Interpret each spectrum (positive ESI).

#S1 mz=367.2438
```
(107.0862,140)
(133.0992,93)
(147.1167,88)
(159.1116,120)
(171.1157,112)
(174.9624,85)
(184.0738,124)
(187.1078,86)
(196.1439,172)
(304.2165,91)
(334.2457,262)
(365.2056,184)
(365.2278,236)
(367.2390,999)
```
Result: Small ions: 147.1167 C11H15+, 107.0862 C8H11+. RT = 298 s

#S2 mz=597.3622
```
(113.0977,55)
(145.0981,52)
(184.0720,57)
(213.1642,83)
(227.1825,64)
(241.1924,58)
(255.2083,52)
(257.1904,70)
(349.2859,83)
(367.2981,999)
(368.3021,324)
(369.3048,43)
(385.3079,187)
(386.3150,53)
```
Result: Tentative composition C32H53O10+. Class: Steroids and steroid derivatives. (p = 0.80). RT = 311 s

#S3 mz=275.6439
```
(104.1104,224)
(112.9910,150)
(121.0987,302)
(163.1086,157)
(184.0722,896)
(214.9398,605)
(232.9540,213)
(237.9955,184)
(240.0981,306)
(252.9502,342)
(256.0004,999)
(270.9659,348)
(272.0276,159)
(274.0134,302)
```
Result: Unknown. RT = 337 s

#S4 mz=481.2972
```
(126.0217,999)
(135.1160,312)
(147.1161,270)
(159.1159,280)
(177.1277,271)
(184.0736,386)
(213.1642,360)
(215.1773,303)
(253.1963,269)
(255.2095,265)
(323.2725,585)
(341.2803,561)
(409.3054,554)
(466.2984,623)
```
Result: No annotation. RT = 319 s

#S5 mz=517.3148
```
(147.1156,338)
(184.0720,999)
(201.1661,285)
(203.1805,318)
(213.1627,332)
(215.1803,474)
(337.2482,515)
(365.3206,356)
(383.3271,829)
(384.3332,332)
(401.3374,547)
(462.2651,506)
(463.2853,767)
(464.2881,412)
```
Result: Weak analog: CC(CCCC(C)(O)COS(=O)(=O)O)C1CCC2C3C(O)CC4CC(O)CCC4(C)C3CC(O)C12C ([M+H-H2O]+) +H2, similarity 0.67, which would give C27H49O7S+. Precursor loses 3 H2O to 463.2853, C6H12O6 to 337.2482. RT = 323 s

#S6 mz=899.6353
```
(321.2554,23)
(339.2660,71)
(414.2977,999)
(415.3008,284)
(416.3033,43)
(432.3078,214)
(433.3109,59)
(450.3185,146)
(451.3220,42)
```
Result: Composition C52H87N2O10+; not identified further. This scan alone may not settle the call. (p = 0.98). RT = 307 s.
Chance of each structure for C26H43NO5 [2M+H]+: glycodeoxycholic acid, CC(CCC(=O)NCC(=O)O)C1CCC2C3CCC4CC(O)CCC4(C)C3CC(O)C12C 30% | Glycoursodeoxycholic acid, CC(CCC(=O)NCC(=O)O)C1CCC2C3C(O)CC4CC(O)CCC4(C)C3CCC12C 26% | Glycohyodeoxycholic acid, CC(CCC(=O)NCC(=O)O)C1CCC2C3CC(O)C4CC(O)CCC4(C)C3CCC12C 4% | other 40%

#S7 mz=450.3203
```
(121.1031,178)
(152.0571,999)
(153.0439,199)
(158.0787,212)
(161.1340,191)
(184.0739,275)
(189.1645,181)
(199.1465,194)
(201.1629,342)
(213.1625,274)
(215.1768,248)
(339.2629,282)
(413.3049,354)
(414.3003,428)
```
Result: Composition C26H44NO5+; not identified further. RT = 303 s

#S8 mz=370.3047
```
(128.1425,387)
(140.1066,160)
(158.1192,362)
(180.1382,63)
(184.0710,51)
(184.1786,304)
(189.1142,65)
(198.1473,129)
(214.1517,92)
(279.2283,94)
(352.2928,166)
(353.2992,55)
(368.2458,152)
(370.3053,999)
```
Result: Precursor loses H2O to 352.2928. Small ions: 128.1425 C8H18N+. RT = 292 s

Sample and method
Source given for the study: animalia
Acquired on: maXis
Preparation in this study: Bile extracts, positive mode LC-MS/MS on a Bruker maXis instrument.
Method: positive mode LC-MS/MS, maXis
Material: bile
Project: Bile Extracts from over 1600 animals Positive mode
Tags: Bile Acids, Animals, Bile Salts
